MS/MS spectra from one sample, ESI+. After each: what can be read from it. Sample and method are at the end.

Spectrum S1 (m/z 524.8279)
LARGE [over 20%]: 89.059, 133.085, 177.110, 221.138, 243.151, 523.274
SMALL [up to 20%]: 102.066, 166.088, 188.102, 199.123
By mass alone: 89.059 C4H9O2+. Possible markers: 89.059 (polyethylene glycol unit). Observed at 208 s.

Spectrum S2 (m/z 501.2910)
LARGE [over 20%]: 87.044 [C4H7O2+], 89.060 [C4H9O2+], 102.066, 103.038 [C4H7O3+], 124.080, 133.085 [C6H13O3+], 155.098, 177.112, 199.126, 221.137 [C10H21O5+]
Tentative composition C22H45O12+. This scan alone may not settle the call. Observed at 208 s.

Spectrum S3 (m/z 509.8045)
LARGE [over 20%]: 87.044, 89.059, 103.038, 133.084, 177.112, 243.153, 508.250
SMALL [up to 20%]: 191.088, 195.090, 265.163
By mass alone: 103.038 C4H7O3+, 89.059 C4H9O2+, 87.044 C4H7O2+. Possible markers: 89.059 (polyethylene glycol unit). Observed at 209 s.

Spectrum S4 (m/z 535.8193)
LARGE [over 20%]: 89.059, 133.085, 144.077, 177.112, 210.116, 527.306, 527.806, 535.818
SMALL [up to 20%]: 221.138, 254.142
By mass alone: 89.059 C4H9O2+. Possible markers: 89.059 (polyethylene glycol unit). Observed at 210 s.

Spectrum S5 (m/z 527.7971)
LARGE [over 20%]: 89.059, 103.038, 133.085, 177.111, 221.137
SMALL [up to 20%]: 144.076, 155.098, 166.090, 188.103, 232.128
By mass alone: 103.038 C4H7O3+, 89.059 C4H9O2+. Possible markers: 89.059 (polyethylene glycol unit). Observed at 210 s.

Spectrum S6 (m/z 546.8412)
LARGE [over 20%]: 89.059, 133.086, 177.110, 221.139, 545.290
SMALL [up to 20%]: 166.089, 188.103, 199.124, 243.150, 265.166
By mass alone: 89.059 C4H9O2+. Possible markers: 89.059 (polyethylene glycol unit). Observed at 211 s.

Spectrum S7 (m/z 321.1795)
LARGE [over 20%]: 83.085 [C6H11+], 108.080 [C7H10N+], 126.091 [C7H12NO+], 136.074, 150.089, 168.101 [C9H14NO2+], 178.084, 196.096 [C10H14NO3+], 303.168 [C17H23N2O3+ loss of H2O], 321.179 [C17H25N2O4+ (precursor)]
C17H25N2O4+; most likely C17H24N2O4 as [M+H]+. No structure assigned. Observed at 211 s.

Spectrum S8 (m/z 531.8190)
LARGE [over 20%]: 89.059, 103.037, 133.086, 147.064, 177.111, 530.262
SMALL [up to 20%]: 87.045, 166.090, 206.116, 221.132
By mass alone: 89.059 C4H9O2+, 87.045 C4H7O2+. Possible markers: 89.059 (polyethylene glycol unit). Observed at 211 s.

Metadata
Organism: Homo sapiens
Mass spectrometer: maXis
Study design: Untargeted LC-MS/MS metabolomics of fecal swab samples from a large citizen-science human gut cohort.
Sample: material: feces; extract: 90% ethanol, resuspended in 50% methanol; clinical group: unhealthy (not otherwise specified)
Study: AmericanGut3K dataset
